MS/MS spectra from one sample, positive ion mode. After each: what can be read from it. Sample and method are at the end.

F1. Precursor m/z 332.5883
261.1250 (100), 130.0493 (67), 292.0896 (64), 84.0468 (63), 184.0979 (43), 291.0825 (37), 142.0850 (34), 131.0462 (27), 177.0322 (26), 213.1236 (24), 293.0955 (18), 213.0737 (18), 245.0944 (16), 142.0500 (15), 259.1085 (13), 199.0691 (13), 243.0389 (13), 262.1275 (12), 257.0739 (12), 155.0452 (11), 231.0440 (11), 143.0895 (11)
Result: No confident match or formula. It comes off at 145 s.

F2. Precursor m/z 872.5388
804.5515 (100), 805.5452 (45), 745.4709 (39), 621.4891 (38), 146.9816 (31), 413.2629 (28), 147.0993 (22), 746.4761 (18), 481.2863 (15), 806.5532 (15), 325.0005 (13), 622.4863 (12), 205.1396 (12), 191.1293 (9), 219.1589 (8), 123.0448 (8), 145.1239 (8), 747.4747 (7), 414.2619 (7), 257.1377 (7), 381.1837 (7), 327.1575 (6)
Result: No annotation. It comes off at 582 s.

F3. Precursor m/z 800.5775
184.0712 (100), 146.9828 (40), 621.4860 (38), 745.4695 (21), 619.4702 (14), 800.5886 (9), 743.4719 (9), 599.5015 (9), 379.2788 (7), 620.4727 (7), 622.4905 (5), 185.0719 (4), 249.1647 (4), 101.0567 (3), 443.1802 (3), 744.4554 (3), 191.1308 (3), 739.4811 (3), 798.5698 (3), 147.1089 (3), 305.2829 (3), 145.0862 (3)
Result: The ion is C44H83NO9P+. It comes off at 501 s.

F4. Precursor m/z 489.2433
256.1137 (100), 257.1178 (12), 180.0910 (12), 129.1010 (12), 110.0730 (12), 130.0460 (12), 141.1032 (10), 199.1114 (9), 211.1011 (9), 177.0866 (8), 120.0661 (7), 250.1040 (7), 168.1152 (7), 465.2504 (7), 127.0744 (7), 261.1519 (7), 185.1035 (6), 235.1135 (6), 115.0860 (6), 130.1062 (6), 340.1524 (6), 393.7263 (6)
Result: By mass alone: 120.0661 C4H10NO3+. It comes off at 167 s.

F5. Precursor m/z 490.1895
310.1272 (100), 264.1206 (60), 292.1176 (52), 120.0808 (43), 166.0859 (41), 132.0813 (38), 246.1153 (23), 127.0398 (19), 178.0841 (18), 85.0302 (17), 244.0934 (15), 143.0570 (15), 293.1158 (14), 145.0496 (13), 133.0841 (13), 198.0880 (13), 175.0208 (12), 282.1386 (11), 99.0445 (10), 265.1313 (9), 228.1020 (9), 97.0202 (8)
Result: C21H32NO12+; most likely C21H31NO12 as [M+H]+. No structure assigned. Likely class: Carboxylic acids and derivatives. It comes off at 63 s.
Assigned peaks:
- 99.0445 C5H7O2+
- 120.0808 C8H10N+
- 127.0398 C6H7O3+
- 132.0813 C9H10N+
- 145.0496 C6H9O4+
- 166.0859 C9H12NO2+
- 198.0880 C10H14O4+•
- 228.1020 C14H14NO2+
- 244.0934 C11H16O6+•
- 292.1176 C15H18NO5+
Chance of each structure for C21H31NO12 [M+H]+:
- O=C(O)C(Cc1ccccc1)NCC1(O)OCC(O)C(OC2OC(CO)C(O)C(O)C2O)C1O: 0.24
- O=C(O)C(Cc1ccccc1)NCC1(O)OC(CO)C(OC2OC(CO)C(O)C(O)C2O)C1O (in silico): 0.06
- something else: 0.70

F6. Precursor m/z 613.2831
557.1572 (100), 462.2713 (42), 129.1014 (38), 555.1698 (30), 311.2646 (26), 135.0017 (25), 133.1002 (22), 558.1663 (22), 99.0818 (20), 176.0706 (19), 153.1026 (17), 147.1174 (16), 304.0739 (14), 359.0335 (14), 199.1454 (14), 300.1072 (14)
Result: By mass alone: 153.1026 C8H13N2O+, 147.1174 C11H15+. It comes off at 356 s.

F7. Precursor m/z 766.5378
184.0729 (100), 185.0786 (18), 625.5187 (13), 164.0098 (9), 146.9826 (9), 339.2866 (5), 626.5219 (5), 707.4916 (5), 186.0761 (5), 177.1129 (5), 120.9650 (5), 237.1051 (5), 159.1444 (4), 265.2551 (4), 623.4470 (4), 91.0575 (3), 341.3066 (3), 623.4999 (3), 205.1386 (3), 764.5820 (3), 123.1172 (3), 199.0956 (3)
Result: Tentative composition C43H77NO8P+. This scan alone may not settle the call. It comes off at 544 s.
Assigned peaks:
- 625.5187 C41H69O4+

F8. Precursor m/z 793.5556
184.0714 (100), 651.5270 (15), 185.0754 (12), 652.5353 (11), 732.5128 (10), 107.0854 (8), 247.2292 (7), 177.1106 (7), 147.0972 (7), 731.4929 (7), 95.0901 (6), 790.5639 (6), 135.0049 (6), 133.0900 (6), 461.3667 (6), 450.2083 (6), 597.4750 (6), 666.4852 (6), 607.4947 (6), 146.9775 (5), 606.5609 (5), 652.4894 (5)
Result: Tentative composition C45H79NO8P+. The selected precursor is its M+1 isotope peak. It comes off at 484 s.

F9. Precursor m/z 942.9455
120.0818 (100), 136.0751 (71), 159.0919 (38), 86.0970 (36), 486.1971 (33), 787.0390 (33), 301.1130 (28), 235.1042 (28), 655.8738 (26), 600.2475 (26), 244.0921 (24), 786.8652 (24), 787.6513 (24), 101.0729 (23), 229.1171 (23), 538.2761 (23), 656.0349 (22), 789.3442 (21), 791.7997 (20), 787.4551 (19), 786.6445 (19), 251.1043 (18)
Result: By mass alone: 159.0919 C10H11N2+, 86.0970 C5H12N+. Possible markers: 159.0919 (tryptophan immonium), 86.0970 (leucine or isoleucine immonium). It comes off at 309 s.

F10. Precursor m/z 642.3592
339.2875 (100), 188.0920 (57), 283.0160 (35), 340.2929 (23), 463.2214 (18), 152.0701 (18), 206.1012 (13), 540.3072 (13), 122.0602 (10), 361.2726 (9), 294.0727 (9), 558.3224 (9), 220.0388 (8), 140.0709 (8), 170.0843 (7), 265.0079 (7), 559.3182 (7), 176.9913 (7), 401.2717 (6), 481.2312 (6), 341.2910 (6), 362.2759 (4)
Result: By mass alone: 140.0709 C7H10NO2+, 122.0602 C7H8NO+. It comes off at 390 s.

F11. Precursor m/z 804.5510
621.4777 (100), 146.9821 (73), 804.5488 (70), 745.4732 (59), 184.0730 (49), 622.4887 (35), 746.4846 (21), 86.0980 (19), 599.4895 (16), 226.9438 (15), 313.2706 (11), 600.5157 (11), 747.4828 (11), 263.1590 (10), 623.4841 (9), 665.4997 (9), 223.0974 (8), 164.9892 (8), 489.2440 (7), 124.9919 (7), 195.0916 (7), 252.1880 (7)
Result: C44H80NNaO8P+; most likely C44H80NO8P as [M+Na]+. No structure assigned. Likely class: Glycerophospholipids. It comes off at 739 s.
Assigned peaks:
- 146.9821 C2H5NaO4P+
- 223.0974 C12H15O4+
- 600.5157 C42H66NO+
- 746.4846 C41H72NaO8P+•
- 747.4828 C40H71NNaO8P+•
- 804.5488 C44H80NNaO8P+ (precursor)

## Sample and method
Sample origin: Mus musculus
Instrument: maXis 4G
Study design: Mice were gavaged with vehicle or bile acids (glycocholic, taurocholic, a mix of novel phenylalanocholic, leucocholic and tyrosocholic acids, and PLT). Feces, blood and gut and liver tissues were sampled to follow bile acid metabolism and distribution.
Material: liver
Treatment: glycocholic acid gavage
Extract: methanol-water (7:3)
Title: Bile acids gavage experiment
Tags: bile acids, mice
Accession: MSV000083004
